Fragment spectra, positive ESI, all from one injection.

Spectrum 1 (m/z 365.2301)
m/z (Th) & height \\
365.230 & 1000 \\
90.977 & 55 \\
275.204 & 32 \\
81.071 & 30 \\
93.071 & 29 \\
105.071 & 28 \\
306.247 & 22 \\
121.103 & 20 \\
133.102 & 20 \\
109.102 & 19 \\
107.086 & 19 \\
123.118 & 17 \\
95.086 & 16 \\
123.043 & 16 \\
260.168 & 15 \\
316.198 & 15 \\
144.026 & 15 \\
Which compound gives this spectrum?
Ion C19H34NaO5+, likely [M+Na]+ of C19H34O5; structure open. This ion alone may not settle the call. Retention time: 4.6 min.
Assigned peaks: 81.071 = C6H9+; 93.071 = C7H9+; 95.086 = C7H11+; 105.071 = C8H9+; 107.086 = C8H11+; 109.102 = C8H13+; 123.118 = C9H15+; 133.102 = C10H13+; 365.230 = C19H34NaO5+ precursor

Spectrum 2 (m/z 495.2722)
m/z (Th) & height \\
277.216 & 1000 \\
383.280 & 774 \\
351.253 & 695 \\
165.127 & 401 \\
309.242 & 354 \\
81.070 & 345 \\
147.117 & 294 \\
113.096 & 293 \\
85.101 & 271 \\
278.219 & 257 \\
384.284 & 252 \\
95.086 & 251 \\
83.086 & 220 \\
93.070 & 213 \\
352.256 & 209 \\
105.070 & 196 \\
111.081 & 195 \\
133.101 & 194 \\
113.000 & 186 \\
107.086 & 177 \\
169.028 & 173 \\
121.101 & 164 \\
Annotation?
Fragments with one fitting formula: 147.117 C11H15+, 133.101 C10H13+, 121.101 C9H13+, 107.086 C8H11+, 105.070 C8H9+, 95.086 C7H11+, 93.070 C7H9+, 85.101 C6H13+, 83.086 C6H11+, 81.070 C6H9+. No formula scored well. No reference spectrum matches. Retention time: 4.6 min.

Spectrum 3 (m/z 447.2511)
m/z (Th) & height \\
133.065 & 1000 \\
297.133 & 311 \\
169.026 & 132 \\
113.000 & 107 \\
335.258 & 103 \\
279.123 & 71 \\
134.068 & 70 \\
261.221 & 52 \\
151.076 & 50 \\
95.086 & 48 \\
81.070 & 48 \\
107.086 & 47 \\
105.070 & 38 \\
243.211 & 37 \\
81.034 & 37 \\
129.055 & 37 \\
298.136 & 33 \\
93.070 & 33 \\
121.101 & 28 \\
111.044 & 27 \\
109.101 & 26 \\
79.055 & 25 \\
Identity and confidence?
Ion formula probably C22H40O7P+. Retention time: 4.6 min.
Assigned peaks: 81.070 = C6H9+; 95.086 = C7H11+; 107.086 = C8H11+; 113.000 = CH6O4P+; 133.065 = C9H9O+; 151.076 = C9H11O2+; 169.026 = C4H10O5P+; 261.221 = C18H29O+; 335.258 = C21H35O3+
Chance of each structure for C22H39O7P [M+H]+: 0.17 CCC=CCC=CCC=CCCCCCCCC(=O)OCC(O)COP(=O)(O)OC (in silico); 0.83 other

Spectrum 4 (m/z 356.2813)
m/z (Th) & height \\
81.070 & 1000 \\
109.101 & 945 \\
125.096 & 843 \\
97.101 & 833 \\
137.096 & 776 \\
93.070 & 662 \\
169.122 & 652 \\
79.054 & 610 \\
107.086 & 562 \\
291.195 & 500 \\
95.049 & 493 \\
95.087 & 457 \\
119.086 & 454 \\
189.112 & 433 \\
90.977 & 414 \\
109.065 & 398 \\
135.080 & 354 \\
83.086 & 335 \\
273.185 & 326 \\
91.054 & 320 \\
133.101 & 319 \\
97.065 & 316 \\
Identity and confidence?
Ion formula probably C20H38NO4+. This scan alone may not settle the call. Retention time: 4.6 min.
Assigned peaks: 79.054 = C6H7+; 81.070 = C6H9+; 83.086 = C6H11+; 91.054 = C7H7+; 93.070 = C7H9+; 95.049 = C6H7O+; 95.087 = C7H11+; 97.065 = C6H9O+; 97.101 = C7H13+; 107.086 = C8H11+; 109.065 = C7H9O+; 109.101 = C8H13+; 119.086 = C9H11+; 125.096 = C8H13O+; 133.101 = C10H13+; 135.080 = C9H11O+; 137.096 = C9H13O+; 169.122 = C10H17O2+; 189.112 = C9H17O4+

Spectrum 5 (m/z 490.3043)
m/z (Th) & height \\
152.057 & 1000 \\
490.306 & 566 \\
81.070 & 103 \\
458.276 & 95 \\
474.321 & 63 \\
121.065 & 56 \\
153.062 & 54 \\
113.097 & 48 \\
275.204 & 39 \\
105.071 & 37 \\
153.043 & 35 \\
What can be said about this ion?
Tentatively C=C1C(COC(=O)OCCCCCCCCCCCC)C(O)CC1n1cnc2c(=O)[nH]c(N)nc21 or a related isomer (C25H39N5O5, [M+H]+). This scan alone may not settle the call. Retention time: 4.5 min.
Assigned peaks: 81.070 = C6H9+; 113.097 = C7H13O+; 121.065 = C8H9O+; 152.057 = C5H6N5O+; 458.276 = C24H36N5O4+ loss of CH4O; 490.306 = C25H40N5O5+ precursor
Chance of each structure for C25H39N5O5 [M+H]+: 0.58 C=C1C(COC(=O)OCCCCCCCCCCCC)C(O)CC1n1cnc2c(=O)[nH]c(N)nc21; 0.42 other

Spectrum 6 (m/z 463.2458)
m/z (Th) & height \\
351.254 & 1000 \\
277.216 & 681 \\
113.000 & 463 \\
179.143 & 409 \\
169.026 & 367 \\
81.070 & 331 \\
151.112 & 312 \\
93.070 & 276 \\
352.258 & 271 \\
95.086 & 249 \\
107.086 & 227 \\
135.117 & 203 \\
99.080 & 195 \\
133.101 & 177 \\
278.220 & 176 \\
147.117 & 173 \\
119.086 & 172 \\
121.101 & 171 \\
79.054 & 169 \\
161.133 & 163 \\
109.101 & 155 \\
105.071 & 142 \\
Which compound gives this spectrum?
Fragments with one fitting formula: 161.133 C12H17+, 147.117 C11H15+, 135.117 C10H15+, 133.101 C10H13+, 121.101 C9H13+, 119.086 C9H11+, 109.101 C8H13+, 107.086 C8H11+, 105.071 C8H9+, 95.086 C7H11+, 93.070 C7H9+, 81.070 C6H9+, 79.054 C6H7+. Formula candidates: C27H36NaO5+ (95% of fragment height). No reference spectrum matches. Retention time: 4.7 min.

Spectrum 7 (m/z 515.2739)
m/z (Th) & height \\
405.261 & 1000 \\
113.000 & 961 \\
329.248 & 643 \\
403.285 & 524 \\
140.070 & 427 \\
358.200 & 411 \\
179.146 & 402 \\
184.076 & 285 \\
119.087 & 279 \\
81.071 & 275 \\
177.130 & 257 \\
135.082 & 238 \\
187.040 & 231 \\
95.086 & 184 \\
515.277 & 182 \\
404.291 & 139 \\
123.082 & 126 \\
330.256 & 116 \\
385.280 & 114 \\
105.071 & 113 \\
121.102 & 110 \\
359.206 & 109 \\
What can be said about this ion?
Fragments with one fitting formula: 123.082 C8H11O+, 121.102 C9H13+, 105.071 C8H9+, 95.086 C7H11+, 81.071 C6H9+. No formula scored well. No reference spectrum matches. Retention time: 4.5 min.

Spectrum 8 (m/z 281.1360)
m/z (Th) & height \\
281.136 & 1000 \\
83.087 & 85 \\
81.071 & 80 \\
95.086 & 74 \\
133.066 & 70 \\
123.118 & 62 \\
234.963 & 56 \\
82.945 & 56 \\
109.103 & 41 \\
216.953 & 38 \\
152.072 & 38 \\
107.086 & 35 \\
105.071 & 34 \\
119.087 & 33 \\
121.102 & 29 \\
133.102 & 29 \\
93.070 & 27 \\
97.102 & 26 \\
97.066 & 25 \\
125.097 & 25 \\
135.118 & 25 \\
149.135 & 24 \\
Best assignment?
Fragments with one fitting formula: 135.118 C10H15+, 125.097 C8H13O+, 123.118 C9H15+, 121.102 C9H13+, 119.087 C9H11+, 109.103 C8H13+, 107.086 C8H11+, 97.102 C7H13+, 97.066 C6H9O+, 95.086 C7H11+, 93.070 C7H9+, 83.087 C6H11+, 81.071 C6H9+. No formula scored well. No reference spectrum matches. Retention time: 4.6 min.

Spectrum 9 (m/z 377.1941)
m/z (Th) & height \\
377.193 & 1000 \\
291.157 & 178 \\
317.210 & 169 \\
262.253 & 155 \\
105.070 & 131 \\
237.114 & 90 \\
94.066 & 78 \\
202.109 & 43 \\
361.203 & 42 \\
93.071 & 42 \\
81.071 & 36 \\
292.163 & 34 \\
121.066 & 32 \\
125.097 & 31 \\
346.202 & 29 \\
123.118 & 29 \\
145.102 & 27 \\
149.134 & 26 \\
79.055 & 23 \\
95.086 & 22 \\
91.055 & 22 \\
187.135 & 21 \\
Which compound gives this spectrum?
Ion formula probably C19H30NaO6+. This scan alone may not settle the call. Retention time: 4.6 min.
Assigned peaks: 79.055 = C6H7+; 81.071 = C6H9+; 91.055 = C7H7+; 93.071 = C7H9+; 95.086 = C7H11+; 105.070 = C8H9+; 121.066 = C8H9O+; 145.102 = C11H13+; 149.134 = C11H17+; 237.114 = C13H17O4+; 291.157 = C15H24NaO4+ loss of C4H6O2; 377.193 = C19H30NaO6+ precursor

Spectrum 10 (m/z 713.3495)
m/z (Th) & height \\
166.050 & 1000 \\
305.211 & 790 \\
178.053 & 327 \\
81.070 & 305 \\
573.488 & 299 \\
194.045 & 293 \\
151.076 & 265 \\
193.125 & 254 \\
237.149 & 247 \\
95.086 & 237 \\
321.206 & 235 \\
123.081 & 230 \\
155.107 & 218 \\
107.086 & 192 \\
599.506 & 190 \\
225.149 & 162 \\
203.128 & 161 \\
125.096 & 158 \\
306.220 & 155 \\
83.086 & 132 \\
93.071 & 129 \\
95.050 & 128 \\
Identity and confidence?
Fragments with one fitting formula: 107.086 C8H11+, 95.086 C7H11+, 95.050 C6H7O+, 93.071 C7H9+, 83.086 C6H11+, 81.070 C6H9+. No formula scored well. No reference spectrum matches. Retention time: 4.5 min.

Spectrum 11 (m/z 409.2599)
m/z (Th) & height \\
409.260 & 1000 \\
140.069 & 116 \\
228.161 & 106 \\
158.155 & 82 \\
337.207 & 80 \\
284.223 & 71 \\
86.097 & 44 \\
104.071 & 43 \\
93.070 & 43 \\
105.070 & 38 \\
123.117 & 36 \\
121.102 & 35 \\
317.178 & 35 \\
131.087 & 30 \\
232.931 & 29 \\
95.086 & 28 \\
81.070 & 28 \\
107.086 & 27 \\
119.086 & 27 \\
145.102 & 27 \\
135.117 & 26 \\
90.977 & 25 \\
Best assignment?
Fragments with one fitting formula: 158.155 C9H20NO+, 145.102 C11H13+, 135.117 C10H15+, 131.087 C10H11+, 123.117 C9H15+, 121.102 C9H13+, 119.086 C9H11+, 107.086 C8H11+, 105.070 C8H9+, 104.071 C4H10NO2+, 95.086 C7H11+, 93.070 C7H9+, 86.097 C5H12N+, 81.070 C6H9+. Commonly read as 86.097 (leucine or isoleucine immonium), though other structures fit. Formula candidates: C24H33N4O2+ (89% of fragment height). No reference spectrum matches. Retention time: 4.5 min.

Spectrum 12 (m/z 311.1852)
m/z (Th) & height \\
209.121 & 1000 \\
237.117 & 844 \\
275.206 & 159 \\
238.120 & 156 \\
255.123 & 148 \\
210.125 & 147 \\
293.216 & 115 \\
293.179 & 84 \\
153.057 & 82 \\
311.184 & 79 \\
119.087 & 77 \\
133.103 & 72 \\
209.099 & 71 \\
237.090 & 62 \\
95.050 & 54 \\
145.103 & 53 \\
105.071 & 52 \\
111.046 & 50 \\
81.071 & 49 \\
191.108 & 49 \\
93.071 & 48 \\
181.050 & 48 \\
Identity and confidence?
Ion formula probably C17H27O5+. This scan alone may not settle the call. Some main peaks are unassigned, so the spectrum may be mixed. Retention time: 4.6 min.

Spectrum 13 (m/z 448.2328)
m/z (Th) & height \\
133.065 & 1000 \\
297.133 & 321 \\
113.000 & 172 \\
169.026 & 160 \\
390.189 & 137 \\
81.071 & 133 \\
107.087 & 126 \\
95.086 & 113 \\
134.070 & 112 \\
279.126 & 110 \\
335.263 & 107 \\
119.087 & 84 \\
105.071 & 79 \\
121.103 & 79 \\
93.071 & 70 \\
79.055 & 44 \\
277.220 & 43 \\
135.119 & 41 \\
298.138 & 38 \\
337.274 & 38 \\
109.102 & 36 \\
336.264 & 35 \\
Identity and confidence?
Ion C24H34NO7+, likely [M+NH4]+ of C24H30O7; structure open. This scan alone may not settle the call. Retention time: 4.6 min.
Assigned peaks: 79.055 = C6H7+; 81.071 = C6H9+; 93.071 = C7H9+; 95.086 = C7H11+; 105.071 = C8H9+; 107.087 = C8H11+; 133.065 = C9H9O+; 297.133 = C15H21O6+; 390.189 = C21H28NO6+ loss of C3H6O

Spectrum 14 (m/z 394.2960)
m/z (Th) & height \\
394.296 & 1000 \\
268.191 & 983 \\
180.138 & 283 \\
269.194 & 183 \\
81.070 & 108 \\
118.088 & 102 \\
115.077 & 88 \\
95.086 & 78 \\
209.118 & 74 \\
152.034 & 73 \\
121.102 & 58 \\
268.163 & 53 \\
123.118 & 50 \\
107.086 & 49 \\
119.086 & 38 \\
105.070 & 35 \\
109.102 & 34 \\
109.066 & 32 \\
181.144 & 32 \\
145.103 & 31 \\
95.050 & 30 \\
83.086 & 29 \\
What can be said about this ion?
Ion formula probably C23H40NO4+. This scan alone may not settle the call. Retention time: 4.5 min.
Assigned peaks: 81.070 = C6H9+; 95.086 = C7H11+; 107.086 = C8H11+; 115.077 = C6H11O2+; 121.102 = C9H13+; 123.118 = C9H15+; 152.034 = C7H6NO3+; 180.138 = C11H18NO+; 209.118 = C12H17O3+; 268.191 = C15H26NO3+; 394.296 = C23H40NO4+ precursor

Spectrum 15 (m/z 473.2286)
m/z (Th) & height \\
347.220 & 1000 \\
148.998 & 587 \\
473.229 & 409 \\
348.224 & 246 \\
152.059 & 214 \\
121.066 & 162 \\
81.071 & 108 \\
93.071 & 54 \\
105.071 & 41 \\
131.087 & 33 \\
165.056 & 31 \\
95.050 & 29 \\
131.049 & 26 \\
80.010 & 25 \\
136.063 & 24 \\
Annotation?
Ion formula probably C21H39NaO8P+. Retention time: 4.5 min.
Assigned peaks: 81.071 = C6H9+; 93.071 = C7H9+; 105.071 = C8H9+; 148.998 = C2H7NaO4P+; 347.220 = C19H32NaO4+; 473.229 = C21H39NaO8P+ precursor
Chance of each structure for C21H39O8P [M+Na]+: 0.10 CCC=CCCCCCCCC(=O)OC(COC(=O)CCC)COP(=O)(O)OCC; 0.90 other

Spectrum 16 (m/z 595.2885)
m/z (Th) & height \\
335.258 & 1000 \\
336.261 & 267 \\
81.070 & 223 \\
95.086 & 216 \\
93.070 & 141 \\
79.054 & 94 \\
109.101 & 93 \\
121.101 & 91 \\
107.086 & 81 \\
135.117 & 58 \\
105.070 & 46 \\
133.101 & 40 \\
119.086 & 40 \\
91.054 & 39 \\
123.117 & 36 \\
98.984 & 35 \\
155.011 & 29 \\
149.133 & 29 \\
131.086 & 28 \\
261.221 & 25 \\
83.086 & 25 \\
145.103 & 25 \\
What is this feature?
Likely the lipid LPI 18:3 (C27H47O12P, [M+H]+). Retention time: 4.7 min.
Assigned peaks: 79.054 = C6H7+; 81.070 = C6H9+; 93.070 = C7H9+; 95.086 = C7H11+; 105.070 = C8H9+; 107.086 = C8H11+; 109.101 = C8H13+; 121.101 = C9H13+; 135.117 = C10H15+; 335.258 = C21H35O3+

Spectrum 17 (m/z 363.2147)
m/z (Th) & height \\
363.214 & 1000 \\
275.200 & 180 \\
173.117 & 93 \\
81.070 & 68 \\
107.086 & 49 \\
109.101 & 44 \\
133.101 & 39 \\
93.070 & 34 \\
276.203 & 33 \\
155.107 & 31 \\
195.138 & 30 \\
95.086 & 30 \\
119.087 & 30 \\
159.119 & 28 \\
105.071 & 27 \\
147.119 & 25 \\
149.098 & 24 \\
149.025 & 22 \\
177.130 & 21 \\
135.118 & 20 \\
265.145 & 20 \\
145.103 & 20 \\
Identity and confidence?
Ion C19H32NaO5+, likely [M+Na]+ of C19H32O5; structure open. This scan alone may not settle the call. Retention time: 4.5 min.
Assigned peaks: 81.070 = C6H9+; 93.070 = C7H9+; 95.086 = C7H11+; 105.071 = C8H9+; 107.086 = C8H11+; 109.101 = C8H13+; 133.101 = C10H13+; 135.118 = C10H15+; 155.107 = C9H15O2+; 173.117 = C9H17O3+; 195.138 = C12H19O2+; 265.145 = C15H21O4+ loss of C4H11NaO; 363.214 = C19H32NaO5+ precursor

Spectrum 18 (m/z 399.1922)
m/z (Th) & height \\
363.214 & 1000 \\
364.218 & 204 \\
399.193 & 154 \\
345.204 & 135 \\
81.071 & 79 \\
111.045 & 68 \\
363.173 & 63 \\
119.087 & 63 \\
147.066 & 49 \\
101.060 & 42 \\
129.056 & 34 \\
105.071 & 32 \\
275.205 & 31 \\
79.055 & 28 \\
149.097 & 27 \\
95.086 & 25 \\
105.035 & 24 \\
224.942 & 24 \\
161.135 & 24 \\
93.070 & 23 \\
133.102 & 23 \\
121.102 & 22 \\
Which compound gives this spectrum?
Ion C19H33ClNaO5+, likely [M+Na]+ of C19H33ClO5; structure open. Retention time: 4.6 min.
Assigned peaks: 81.071 = C6H9+; 101.060 = C5H9O2+; 147.066 = C6H11O4+; 363.214 = C19H32NaO5+ loss of HCl; 399.193 = C19H33ClNaO5+ precursor
Chance of each structure for C19H33ClO5 [M+Na]+: 0.07 O=C(O)CCCCCCC1C(O)CC(O)C1C(O)=CCCCCCCl; 0.04 O=C(O)CCCCCCC1C(O)CC(O)C1C=CC(O)CCCCCl; 0.89 other

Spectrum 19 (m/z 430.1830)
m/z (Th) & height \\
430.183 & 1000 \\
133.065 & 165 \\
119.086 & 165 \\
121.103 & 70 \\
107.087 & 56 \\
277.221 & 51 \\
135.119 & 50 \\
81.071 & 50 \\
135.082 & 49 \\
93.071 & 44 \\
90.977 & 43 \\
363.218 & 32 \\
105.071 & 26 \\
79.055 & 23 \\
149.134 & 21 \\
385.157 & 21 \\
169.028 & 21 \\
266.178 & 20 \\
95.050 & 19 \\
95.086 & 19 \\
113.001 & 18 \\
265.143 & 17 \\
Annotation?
Ion formula probably C21H29NNaO7+. This ion alone may not settle the call. Retention time: 4.7 min.
Assigned peaks: 79.055 = C6H7+; 81.071 = C6H9+; 93.071 = C7H9+; 95.050 = C6H7O+; 95.086 = C7H11+; 105.071 = C8H9+; 107.087 = C8H11+; 119.086 = C9H11+; 133.065 = C9H9O+; 149.134 = C11H17+; 430.183 = C21H29NNaO7+ precursor

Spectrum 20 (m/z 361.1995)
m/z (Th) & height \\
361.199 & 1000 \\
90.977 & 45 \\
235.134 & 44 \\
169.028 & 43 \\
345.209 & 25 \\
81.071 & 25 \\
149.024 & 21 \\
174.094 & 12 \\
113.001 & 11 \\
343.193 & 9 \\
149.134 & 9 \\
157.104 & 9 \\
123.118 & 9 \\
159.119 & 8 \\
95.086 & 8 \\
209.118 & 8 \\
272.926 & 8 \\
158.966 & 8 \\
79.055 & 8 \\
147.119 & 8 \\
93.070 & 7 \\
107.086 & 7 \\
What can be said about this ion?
Ion formula C19H30NaO5+; adduct and structure open. This ion alone may not settle the call. Retention time: 4.6 min.

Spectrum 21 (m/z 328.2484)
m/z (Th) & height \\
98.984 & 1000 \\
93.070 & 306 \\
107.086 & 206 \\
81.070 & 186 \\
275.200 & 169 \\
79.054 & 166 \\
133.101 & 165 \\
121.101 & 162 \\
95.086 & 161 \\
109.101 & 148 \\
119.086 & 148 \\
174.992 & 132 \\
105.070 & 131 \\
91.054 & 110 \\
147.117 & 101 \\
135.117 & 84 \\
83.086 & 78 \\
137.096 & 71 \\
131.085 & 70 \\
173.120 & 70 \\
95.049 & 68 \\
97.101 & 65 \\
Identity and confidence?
Ion C18H34NO4+, likely [M+NH4]+ of C18H30O4; structure open. Retention time: 4.6 min.
Assigned peaks: 79.054 = C6H7+; 81.070 = C6H9+; 83.086 = C6H11+; 91.054 = C7H7+; 93.070 = C7H9+; 95.049 = C6H7O+; 95.086 = C7H11+; 97.101 = C7H13+; 105.070 = C8H9+; 107.086 = C8H11+; 109.101 = C8H13+; 119.086 = C9H11+; 121.101 = C9H13+; 131.085 = C10H11+; 133.101 = C10H13+; 135.117 = C10H15+; 137.096 = C9H13O+; 147.117 = C11H15+; 275.200 = C18H27O2+ loss of 2 H2O + NH3

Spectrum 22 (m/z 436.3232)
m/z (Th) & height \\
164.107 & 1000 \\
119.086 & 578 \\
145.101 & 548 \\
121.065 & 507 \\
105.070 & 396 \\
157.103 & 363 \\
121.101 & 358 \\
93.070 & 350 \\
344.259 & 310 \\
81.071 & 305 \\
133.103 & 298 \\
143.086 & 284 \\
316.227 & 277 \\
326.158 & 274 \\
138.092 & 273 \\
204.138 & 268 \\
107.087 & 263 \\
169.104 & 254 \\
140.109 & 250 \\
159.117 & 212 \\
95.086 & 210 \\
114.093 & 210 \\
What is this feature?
Fragments with one fitting formula: 159.117 C12H15+, 145.101 C11H13+, 143.086 C11H11+, 121.101 C9H13+, 119.086 C9H11+, 105.070 C8H9+, 95.086 C7H11+, 93.070 C7H9+, 81.071 C6H9+. No formula scored well. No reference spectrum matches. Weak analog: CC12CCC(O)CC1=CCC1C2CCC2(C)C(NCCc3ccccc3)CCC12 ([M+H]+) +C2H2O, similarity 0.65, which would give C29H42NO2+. Retention time: 4.7 min.

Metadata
Organism: Zea mays
Mass spectrometer: Q-Exactive
Preparation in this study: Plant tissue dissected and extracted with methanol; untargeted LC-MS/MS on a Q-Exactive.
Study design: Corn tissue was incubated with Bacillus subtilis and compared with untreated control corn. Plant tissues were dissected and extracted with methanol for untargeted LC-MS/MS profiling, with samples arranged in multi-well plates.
Extract: methanol
Treatment: untreated control
Material: corn plant tissue
Project: Corn-Bacillus Interaction V
